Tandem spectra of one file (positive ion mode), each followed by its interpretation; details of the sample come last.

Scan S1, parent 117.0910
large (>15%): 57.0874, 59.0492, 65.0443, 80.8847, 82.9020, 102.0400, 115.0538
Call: The ion is C6H13O2+. RT 1171 s. CE 40.

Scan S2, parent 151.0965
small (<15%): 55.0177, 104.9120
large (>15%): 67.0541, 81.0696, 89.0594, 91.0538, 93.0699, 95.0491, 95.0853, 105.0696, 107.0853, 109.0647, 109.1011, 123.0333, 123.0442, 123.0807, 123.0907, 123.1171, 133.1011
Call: Ion C6H15O4+, likely [M+H]+ of C6H14O4; structure open. Much of the strong signal is not assigned to this ion. The spectrum may be mixed. RT 1168 s. CE 40.

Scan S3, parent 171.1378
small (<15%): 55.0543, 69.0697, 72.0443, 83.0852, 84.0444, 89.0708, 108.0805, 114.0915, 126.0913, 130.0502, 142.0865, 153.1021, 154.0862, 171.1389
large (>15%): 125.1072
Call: Ion formula probably C10H19O2+. The spectrum may be mixed. RT 1176 s. CE 40.

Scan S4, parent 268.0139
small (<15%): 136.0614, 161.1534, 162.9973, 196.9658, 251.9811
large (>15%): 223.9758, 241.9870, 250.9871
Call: Likely inorganic or metal-containing ion. Confidence 0.80. RT 1163 s. CE 40.

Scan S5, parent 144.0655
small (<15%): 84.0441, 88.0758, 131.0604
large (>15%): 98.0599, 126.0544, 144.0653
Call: Ion C6H10NO3+, likely [M+H]+ of C6H9NO3; structure open. Confidence 0.87. RT 1169 s. CE 40.
Assigned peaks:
84.0441 C4H6NO+ (C2H4O2 lost)
88.0758 C4H10NO+ (C2O2 lost)
98.0599 C5H8NO+ (CH2O2 lost)
126.0544 C6H8NO2+ (H2O lost)
144.0653 precursor

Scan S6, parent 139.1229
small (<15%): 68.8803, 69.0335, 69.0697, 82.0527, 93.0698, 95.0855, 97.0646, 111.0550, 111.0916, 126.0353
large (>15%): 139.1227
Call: Ion formula probably C8H15N2+. Confidence 0.88. The spectrum may be mixed. RT 1171 s. CE 40.
Assigned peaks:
69.0697 C5H9+ (C3H6N2 lost)
93.0698 C7H9+ (CH6N2 lost)
95.0855 C7H11+ (CH4N2 lost)
111.0916 C6H11N2+ (C2H4 lost)
139.1227 precursor
Chance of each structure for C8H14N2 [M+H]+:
8-methyl-2,4-diazabicyclo[3.3.1]non-2-ene, CC1CCC2CC1N=CN2 14%
not listed 86%

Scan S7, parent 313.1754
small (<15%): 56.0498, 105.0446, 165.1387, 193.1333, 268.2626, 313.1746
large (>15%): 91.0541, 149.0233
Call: Ranked ion formulas (unconfirmed): C15H25N2O5+, score 0.95. The first would be C15H24N2O5 as [M+H]+. If C15H25N2O5+: peaks explained: 193.1333 C11H17N2O+, 149.0233 C8H5O3+, 105.0446 C6H5N2+, 91.0541 C7H7+. The spectrum may be mixed. RT 1174 s. CE 40.

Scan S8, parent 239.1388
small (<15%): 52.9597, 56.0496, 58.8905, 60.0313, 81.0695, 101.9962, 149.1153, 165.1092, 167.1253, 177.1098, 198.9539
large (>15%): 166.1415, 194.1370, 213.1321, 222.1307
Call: Fragments with one fitting formula: 81.0695 C6H9+, 56.0496 C3H6N+. RT 1176 s. CE 40.

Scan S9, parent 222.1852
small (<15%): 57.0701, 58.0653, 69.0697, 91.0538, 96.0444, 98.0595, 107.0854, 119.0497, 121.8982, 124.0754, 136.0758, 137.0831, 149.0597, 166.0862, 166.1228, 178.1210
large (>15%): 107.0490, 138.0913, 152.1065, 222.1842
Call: Ion formula probably C14H24NO+. Confidence 0.85. RT 1162 s. CE 40.
Assigned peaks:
57.0701 C4H9+ (C10H15NO lost)
58.0653 C3H8N+ (C11H16O lost)
69.0697 C5H9+ (C9H15NO lost)
91.0538 C7H7+ (C7H17NO lost)
96.0444 C5H6NO+ (C9H18 lost)
98.0595 C5H8NO+ (C9H16 lost)
107.0490 C7H7O+ (C7H17N lost)
107.0854 C8H11+ (C6H13NO lost)
119.0497 C8H7O+ (C6H17N lost)
124.0754 C7H10NO+ (C7H14 lost)
136.0758 C8H10NO+ (C6H14 lost)
137.0831 C8H11NO+•
138.0913 C8H12NO+ (C6H12 lost)
152.1065 C9H14NO+ (C5H10 lost)
166.1228 C10H16NO+ (C4H8 lost)
222.1842 precursor

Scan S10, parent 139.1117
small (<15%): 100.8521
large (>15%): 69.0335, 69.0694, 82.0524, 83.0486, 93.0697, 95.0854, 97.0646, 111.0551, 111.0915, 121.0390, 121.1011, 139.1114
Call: The ion is C9H15O+. Confidence 1.00. The spectrum may be mixed. RT 1175 s. CE 40.
Assigned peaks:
69.0335 C4H5O+ (C5H10 lost)
69.0694 C5H9+ (C4H6O lost)
83.0486 C5H7O+ (C4H8 lost)
93.0697 C7H9+ (C2H6O lost)
95.0854 C7H11+ (C2H4O lost)
97.0646 C6H9O+ (C3H6 lost)
121.1011 C9H13+ (H2O lost)
139.1114 precursor
Chance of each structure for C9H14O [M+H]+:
Isophorone, CC1=CC(=O)CC(C)(C)C1 19%
not listed 81%

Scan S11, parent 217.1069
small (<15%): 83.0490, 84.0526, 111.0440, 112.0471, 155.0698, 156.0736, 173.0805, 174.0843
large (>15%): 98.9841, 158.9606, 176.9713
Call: The ion is C10H17O5+. This ion alone may not settle the call. Much of the strong signal is not assigned to this ion. RT 1173 s. CE 40.

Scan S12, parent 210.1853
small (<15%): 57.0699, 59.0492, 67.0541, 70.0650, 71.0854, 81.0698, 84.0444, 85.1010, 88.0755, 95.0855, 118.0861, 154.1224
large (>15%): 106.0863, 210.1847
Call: The ion is C13H24NO+. This ion alone may not settle the call. Confidence 0.97. RT 1162 s. CE 40.
Assigned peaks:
57.0699 C4H9+ (C9H15NO lost)
59.0492 C3H7O+ (C10H17N lost)
67.0541 C5H7+ (C8H17NO lost)
70.0650 C4H8N+ (C9H16O lost)
71.0854 C5H11+ (C8H13NO lost)
81.0698 C6H9+ (C7H15NO lost)
84.0444 C4H6NO+ (C9H18 lost)
85.1010 C6H13+ (C7H11NO lost)
88.0755 C4H10NO+ (C9H14 lost)
95.0855 C7H11+ (C6H13NO lost)
154.1224 C9H16NO+ (C4H8 lost)
210.1847 precursor

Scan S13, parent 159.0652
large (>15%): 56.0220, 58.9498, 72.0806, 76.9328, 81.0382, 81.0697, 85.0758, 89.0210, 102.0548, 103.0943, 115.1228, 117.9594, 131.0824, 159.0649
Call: Ion formula probably C7H11O4+. A better scan would help confirm this. The spectrum may be mixed. RT 1171 s. CE 40.

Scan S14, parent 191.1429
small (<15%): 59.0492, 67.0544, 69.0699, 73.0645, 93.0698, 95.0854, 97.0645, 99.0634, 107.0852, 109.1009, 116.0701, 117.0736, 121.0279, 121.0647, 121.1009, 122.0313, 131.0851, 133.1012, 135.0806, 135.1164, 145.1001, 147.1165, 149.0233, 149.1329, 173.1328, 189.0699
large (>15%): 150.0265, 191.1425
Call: The ion is C13H19O+. Confidence 0.97. The spectrum may be mixed. RT 1163 s. CE 40.
Assigned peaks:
59.0492 C3H7O+ (C10H12 lost)
67.0544 C5H7+ (C8H12O lost)
69.0699 C5H9+ (C8H10O lost)
73.0645 C4H9O+ (C9H10 lost)
93.0698 C7H9+ (C6H10O lost)
95.0854 C7H11+ (C6H8O lost)
97.0645 C6H9O+ (C7H10 lost)
107.0852 C8H11+ (C5H8O lost)
109.1009 C8H13+ (C5H6O lost)
121.0647 C8H9O+ (C5H10 lost)
121.1009 C9H13+ (C4H6O lost)
131.0851 C10H11+ (C3H8O lost)
133.1012 C10H13+ (C3H6O lost)
135.0806 C9H11O+ (C4H8 lost)
135.1164 C10H15+ (C3H4O lost)
145.1001 C11H13+ (C2H6O lost)
147.1165 C11H15+ (C2H4O lost)
149.1329 C11H17+ (C2H2O lost)
173.1328 C13H17+ (H2O lost)
191.1425 precursor
Chance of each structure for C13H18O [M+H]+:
Damascenone, CC=CC(=O)C1=C(C)C=CCC1(C)C 47%
10,10-dimethyltricyclo[7.1.1.02,7]undec-2-en-4-one, CC1(C)C2CC3CCC(=O)C=C3C1C2 6%
4-(2,4,4-trimethylcyclohexa-1,5-dien-1-yl)but-3-en-2-one, CC(=O)C=CC1=C(C)CC(C)(C)C=C1 4%
not listed 43%

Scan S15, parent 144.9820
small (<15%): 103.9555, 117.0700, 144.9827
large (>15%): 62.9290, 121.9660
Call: Likely inorganic or metal-containing ion. Confidence 0.80. RT 1163 s. CE 40.

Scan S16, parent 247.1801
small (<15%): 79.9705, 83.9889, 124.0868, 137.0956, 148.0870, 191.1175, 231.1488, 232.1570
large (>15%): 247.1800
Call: Losses from the precursor: C4H8 to 191.1175. Fragments with one fitting formula: 137.0956 C9H13O+. RT 1164 s. CE 40.

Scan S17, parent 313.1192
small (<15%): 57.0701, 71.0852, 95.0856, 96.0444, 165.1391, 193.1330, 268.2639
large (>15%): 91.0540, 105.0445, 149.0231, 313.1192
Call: Ranked ion formulas (unconfirmed): C17H17N2O4+, score 0.20. Fragments with one fitting formula: 105.0445 C6H5N2+, 91.0540 C7H7+. The spectrum may be mixed. RT 1164 s. CE 40.

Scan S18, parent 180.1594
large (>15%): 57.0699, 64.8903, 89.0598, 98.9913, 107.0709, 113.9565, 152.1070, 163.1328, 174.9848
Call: Ion formula probably C8H22NO3+. RT 1173 s. CE 40.

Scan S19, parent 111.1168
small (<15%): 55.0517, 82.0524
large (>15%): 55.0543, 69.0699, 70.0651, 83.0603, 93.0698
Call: Losses from the precursor: C3H6 to 69.0699, C4H8 to 55.0543. Fragments with one fitting formula: 69.0699 C5H9+, 55.0543 C4H7+. The spectrum may be mixed. RT 1174 s. CE 40.

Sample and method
Acquired on: Thermo Q Exactive HF-X Orbitrap
Method: data-dependent MS/MS, positive mode
Run type: pooled QC
Sample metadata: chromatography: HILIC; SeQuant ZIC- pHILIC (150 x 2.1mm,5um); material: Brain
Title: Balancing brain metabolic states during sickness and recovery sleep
